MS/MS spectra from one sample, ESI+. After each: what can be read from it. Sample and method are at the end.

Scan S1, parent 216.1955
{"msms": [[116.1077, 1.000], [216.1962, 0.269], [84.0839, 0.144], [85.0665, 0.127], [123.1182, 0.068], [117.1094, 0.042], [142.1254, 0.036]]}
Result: Ranked ion formulas (unconfirmed): C12H26NO2+ (score 0.22, explains 42%). Fragments with one fitting formula: 116.1077 C6H14NO+. Eluted at 0.5 min.

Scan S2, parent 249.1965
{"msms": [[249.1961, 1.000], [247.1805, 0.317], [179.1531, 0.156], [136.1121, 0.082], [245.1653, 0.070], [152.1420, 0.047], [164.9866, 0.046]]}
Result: Ion C15H25N2O+, likely [M+H]+ of C15H24N2O; structure open. Eluted at 0.6 min.

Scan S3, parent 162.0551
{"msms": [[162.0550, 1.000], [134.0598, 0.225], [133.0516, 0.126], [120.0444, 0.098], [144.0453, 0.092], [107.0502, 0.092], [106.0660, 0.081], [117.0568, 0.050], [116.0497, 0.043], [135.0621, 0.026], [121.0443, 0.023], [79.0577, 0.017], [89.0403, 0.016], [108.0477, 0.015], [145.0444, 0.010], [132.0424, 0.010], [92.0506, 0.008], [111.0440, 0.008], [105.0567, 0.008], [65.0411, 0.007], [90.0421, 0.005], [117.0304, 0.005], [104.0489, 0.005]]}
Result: Ion C9H8NO2+, likely [M+H]+ of C9H7NO2; structure open. This scan alone may not settle the call. Eluted at 0.7 min.
Peak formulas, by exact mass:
- 162.0550: C9H8NO2+ precursor
- 144.0453: C9H6NO+ (H2O lost)
- 134.0598: C8H8NO+ (CO lost)
- 133.0516: C8H7NO+•
- 120.0444: C7H6NO+ (C2H2O lost)
- 117.0568: C8H7N+•
- 116.0497: C8H6N+ (CH2O2 lost)
- 107.0502: C7H7O+ (C2HNO lost)
- 106.0660: C7H8N+ (C2O2 lost)

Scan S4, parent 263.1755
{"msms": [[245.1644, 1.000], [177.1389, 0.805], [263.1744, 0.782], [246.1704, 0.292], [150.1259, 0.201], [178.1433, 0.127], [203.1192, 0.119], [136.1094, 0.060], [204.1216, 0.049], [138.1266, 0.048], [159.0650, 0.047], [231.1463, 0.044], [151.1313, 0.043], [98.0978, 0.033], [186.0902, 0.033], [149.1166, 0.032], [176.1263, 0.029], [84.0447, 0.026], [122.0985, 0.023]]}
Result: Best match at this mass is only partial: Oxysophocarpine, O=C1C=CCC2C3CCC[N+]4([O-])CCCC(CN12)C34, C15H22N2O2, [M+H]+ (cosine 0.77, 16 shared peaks). Ranked ion formulas (unconfirmed): C15H23N2O2+ (score 0.86, explains 23%). Top candidate: [M+H]+ of C15H22N2O2. Assuming C15H23N2O2+: fragment formulas: 245.1644 C15H21N2O+, 203.1192 C12H15N2O+, 177.1389 C11H17N2+. Mass differences fit H2O to 245.1644. Eluted at 1.0 min.

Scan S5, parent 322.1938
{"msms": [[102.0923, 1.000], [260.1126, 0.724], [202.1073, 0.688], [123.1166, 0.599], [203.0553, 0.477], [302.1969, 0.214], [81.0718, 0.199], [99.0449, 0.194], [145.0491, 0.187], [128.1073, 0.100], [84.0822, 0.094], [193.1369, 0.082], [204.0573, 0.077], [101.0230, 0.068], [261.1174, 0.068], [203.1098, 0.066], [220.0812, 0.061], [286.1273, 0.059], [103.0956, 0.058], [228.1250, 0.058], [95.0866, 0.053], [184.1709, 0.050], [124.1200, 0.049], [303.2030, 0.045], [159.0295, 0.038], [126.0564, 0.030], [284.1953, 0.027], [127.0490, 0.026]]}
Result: Fragments with one fitting formula: 128.1073 C7H14NO+, 123.1166 C9H15+, 101.0230 C4H5O3+, 99.0449 C5H7O2+. Eluted at 3.3 min.

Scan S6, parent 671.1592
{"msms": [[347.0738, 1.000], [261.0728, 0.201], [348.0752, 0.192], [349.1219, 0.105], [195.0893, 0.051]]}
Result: Best ion formula, uncertain: C30H32NaO16+. Eluted at 3.5 min.
Peak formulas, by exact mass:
- 347.0738: C15H16NaO8+

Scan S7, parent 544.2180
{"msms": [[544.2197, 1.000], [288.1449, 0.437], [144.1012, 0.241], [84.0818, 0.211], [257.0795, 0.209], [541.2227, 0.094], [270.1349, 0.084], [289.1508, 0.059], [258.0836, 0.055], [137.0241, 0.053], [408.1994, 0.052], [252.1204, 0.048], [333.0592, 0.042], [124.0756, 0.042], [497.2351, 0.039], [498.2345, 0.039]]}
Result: Best ion formula, uncertain: C28H34NO10+. Another ion of the same compound would help confirm this. Eluted at 3.9 min.
Peak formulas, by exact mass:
- 544.2197: C28H34NO10+ precursor
- 288.1449: C13H22NO6+
- 270.1349: C13H20NO5+
- 137.0241: C7H5O3+
- 124.0756: C7H10NO+
- 84.0818: C5H10N+

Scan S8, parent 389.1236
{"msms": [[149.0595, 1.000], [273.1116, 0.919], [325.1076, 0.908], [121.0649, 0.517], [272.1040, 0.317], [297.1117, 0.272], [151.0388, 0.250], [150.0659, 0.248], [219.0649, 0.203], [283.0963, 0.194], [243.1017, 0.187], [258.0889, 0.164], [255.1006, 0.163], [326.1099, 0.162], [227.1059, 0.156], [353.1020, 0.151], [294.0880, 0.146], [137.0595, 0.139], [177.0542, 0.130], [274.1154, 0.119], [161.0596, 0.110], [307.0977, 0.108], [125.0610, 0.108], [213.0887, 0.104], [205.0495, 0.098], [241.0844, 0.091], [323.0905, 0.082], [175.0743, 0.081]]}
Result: Ion C20H21O8+, likely [M+H]+ of C20H20O8; structure open. Eluted at 4.0 min.
Peak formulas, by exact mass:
- 353.1020: C20H17O6+ (2 H2O lost)
- 325.1076: C19H17O5+ (CH2O2 + H2O lost)
- 307.0977: C19H15O4+ (CH6O4 lost)
- 297.1117: C18H17O4+ (C2H4O4 lost)
- 283.0963: C17H15O4+
- 272.1040: C16H16O4+•
- 258.0889: C15H14O4+•
- 243.1017: C15H15O3+
- 219.0649: C12H11O4+
- 205.0495: C11H9O4+
- 177.0542: C10H9O3+
- 161.0596: C10H9O2+
- 151.0388: C8H7O3+
- 149.0595: C9H9O2+
- 137.0595: C8H9O2+
- 121.0649: C8H9O+

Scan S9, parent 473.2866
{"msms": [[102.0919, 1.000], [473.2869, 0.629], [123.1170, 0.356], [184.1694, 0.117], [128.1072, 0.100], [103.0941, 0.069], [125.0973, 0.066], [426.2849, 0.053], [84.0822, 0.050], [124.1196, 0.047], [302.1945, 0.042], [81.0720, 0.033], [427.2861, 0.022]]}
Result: Best ion formula, uncertain: C23H41N2O8+. Eluted at 4.3 min.
Peak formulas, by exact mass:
- 473.2869: C23H41N2O8+ precursor
- 184.1694: C11H22NO+
- 128.1072: C7H14NO+
- 125.0973: C8H13O+
- 123.1170: C9H15+
- 102.0919: C5H12NO+

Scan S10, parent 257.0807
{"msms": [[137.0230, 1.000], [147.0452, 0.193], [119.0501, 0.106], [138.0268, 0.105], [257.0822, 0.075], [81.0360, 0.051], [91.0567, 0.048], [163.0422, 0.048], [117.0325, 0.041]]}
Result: Likely isoliquiritigenin, O=C(C=Cc1ccc(O)cc1)c1ccc(O)cc1O or a close isomer (C15H12O4, [M+H]+). Likely class: Linear 1,3-diarylpropanoids. Eluted at 4.4 min.
Peak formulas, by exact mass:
- 257.0822: C15H13O4+ precursor
- 147.0452: C9H7O2+
- 137.0230: C7H5O3+
- 119.0501: C8H7O+
Possible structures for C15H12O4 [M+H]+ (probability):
- isoliquiritigenin, O=C(C=Cc1ccc(O)cc1)c1ccc(O)cc1O 0.21
- Liquiritigenin, O=C1CC(c2ccc(O)cc2)Oc2cc(O)ccc21 0.12
- not listed 0.67

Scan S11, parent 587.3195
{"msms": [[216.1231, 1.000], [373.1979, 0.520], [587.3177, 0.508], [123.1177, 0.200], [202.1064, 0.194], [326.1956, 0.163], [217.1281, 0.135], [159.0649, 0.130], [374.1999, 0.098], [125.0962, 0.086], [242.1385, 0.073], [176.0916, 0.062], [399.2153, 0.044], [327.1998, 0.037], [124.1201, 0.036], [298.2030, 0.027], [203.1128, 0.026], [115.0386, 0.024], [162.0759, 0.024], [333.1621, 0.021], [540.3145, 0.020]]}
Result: Fragments with one fitting formula: 125.0962 C8H13O+, 123.1177 C9H15+. Eluted at 4.9 min.

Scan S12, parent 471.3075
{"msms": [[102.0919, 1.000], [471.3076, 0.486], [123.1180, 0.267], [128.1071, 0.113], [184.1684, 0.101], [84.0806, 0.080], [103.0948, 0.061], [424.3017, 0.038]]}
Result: Ion C24H43N2O7+, likely [M+H]+ of C24H42N2O7; structure open. Eluted at 5.2 min.
Peak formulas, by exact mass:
- 471.3076: C24H43N2O7+ precursor
- 128.1071: C7H14NO+
- 123.1180: C9H15+
- 102.0919: C5H12NO+
- 84.0806: C5H10N+

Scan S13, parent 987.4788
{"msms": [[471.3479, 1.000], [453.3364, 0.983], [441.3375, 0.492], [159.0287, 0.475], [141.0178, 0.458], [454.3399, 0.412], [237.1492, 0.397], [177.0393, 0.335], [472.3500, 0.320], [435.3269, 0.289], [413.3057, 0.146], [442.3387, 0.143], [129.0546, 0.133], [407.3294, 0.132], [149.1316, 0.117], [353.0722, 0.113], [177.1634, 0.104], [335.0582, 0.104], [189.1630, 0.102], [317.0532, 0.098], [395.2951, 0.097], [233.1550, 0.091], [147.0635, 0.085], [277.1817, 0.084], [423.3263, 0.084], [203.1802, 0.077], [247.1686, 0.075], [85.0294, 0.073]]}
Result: [M+H]+ of C48H74O21; a weak lead is CC1OC(OC2C(OC3C(OC4CCC5(C)C(CCC6(C)C5CC=C5C7CC(C)(C(=O)O)C(O)CC7(C)CCC56C)C4(C)CO)OC(C(=O)O)C(O)C3O)OC(C(=O)O)C(O)C2O)C(O)C(O)C1O or something close to it. Eluted at 5.4 min.
Peak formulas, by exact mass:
- 471.3479: C30H47O4+
- 453.3364: C30H45O3+
- 441.3375: C29H45O3+
- 435.3269: C30H43O2+
- 423.3263: C29H43O2+
- 413.3057: C27H41O3+
- 395.2951: C27H39O2+
- 353.0722: C12H17O12+
- 237.1492: C14H21O3+
- 233.1550: C15H21O2+
- 203.1802: C15H23+
- 177.1634: C13H21+
- 177.0393: C6H9O6+
- 159.0287: C6H7O5+
- 141.0178: C6H5O4+
- 129.0546: C6H9O3+
- 85.0294: C4H5O2+
Possible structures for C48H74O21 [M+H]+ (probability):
- CC1OC(OC2C(OC3C(OC4CCC5(C)C(CCC6(C)C5CC=C5C7CC(C)(C(=O)O)C(O)CC7(C)CCC56C)C4(C)CO)OC(C(=O)O)C(O)C3O)OC(C(=O)O)C(O)C2O)C(O)C(O)C1O 0.11
- not listed 0.89

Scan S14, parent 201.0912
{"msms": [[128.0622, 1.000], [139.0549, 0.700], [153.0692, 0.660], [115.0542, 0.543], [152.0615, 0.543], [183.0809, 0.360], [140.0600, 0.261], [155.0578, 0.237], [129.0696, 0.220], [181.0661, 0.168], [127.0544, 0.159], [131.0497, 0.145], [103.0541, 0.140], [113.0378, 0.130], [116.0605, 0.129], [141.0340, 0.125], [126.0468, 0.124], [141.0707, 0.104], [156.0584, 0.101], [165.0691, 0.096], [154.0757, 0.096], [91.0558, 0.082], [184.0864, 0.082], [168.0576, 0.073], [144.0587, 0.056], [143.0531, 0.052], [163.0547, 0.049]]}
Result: Best ion formula, uncertain: C13H13O2+. Eluted at 6.0 min.
Peak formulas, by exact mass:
- 183.0809: C13H11O+ (H2O lost)
- 152.0615: C12H8+•
- 141.0707: C11H9+ (C2H4O2 lost)
- 139.0549: C11H7+ (C2H6O2 lost)
- 131.0497: C9H7O+ (C4H6O lost)
- 129.0696: C10H9+ (C3H4O2 lost)
- 128.0622: C10H8+•
- 127.0544: C10H7+ (C3H6O2 lost)
- 126.0468: C10H6+•
- 115.0542: C9H7+ (C4H6O2 lost)
- 103.0541: C8H7+ (C5H6O2 lost)

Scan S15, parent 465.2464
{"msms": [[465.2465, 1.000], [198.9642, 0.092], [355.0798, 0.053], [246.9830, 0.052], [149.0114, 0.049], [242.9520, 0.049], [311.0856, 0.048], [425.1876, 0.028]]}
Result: Best ion formula, uncertain: C23H38NaO8+. Another ion of the same compound would help confirm this. Eluted at 7.1 min.

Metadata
Source given for the study: food metagenome
Instrument: maXis
Extract: ethanol
Method: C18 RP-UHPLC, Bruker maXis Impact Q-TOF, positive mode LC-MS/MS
Material: food and beverage
Dataset: Global Foodomics dataset 3500
